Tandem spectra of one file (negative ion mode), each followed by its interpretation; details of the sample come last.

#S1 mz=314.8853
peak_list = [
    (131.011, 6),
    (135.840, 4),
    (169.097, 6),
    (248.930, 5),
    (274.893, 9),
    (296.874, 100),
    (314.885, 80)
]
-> Reads as inorganic or metal-containing ion. This scan alone may not settle the call. Estimated probability 0.78. RT = 16.1 min CE 35.

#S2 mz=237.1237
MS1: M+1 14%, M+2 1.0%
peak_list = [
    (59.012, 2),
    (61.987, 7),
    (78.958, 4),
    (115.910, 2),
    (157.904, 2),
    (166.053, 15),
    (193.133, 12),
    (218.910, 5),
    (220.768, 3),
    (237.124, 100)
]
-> Best ion formula, uncertain: C12H17N2O3-. This scan alone may not settle the call. RT = 15.9 min CE 35.

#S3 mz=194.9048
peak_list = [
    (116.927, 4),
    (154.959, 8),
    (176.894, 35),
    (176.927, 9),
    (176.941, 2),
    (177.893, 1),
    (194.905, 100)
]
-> Reads as inorganic or metal-containing ion. Estimated probability 0.80. RT = 15.8 min CE 35.

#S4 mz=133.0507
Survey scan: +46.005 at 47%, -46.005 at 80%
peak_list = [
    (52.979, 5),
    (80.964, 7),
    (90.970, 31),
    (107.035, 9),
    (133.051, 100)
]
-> Best ion formula, uncertain: C5H9O4-. This scan alone may not settle the call. RT = 16.1 min CE 35.

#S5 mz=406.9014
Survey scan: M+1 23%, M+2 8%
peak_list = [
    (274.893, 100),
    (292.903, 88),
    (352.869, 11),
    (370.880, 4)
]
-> Reads as inorganic or metal-containing ion. Estimated probability 0.80. RT = 15.9 min CE 35.

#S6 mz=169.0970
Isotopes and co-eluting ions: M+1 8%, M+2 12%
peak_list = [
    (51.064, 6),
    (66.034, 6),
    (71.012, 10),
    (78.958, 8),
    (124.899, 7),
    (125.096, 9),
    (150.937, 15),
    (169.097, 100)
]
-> Best ion formula, uncertain: C8H13N2O2-. This spectrum alone may not be enough to confirm it. RT = 16.0 min CE 35.

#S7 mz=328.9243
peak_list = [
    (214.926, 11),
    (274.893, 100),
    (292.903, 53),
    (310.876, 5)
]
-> Reads as inorganic or metal-containing ion. Estimated probability 0.80. RT = 16.1 min CE 35.

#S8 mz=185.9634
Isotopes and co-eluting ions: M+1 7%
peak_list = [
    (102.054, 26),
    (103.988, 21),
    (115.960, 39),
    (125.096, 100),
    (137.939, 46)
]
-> Reads as inorganic or metal-containing ion. This scan alone may not settle the call. Estimated probability 0.78. RT = 15.9 min CE 35.

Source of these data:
Species: Mus musculus
Instrument: Thermo Q Exactive Orbitrap
Sample: treatment: 13C-glucose infusion of dam for 3 hours; time: embryonic day 15; health: diabetic pregnancy (hyperglycemic); genotype: Akita diabetic dam; material: fetal brain
Data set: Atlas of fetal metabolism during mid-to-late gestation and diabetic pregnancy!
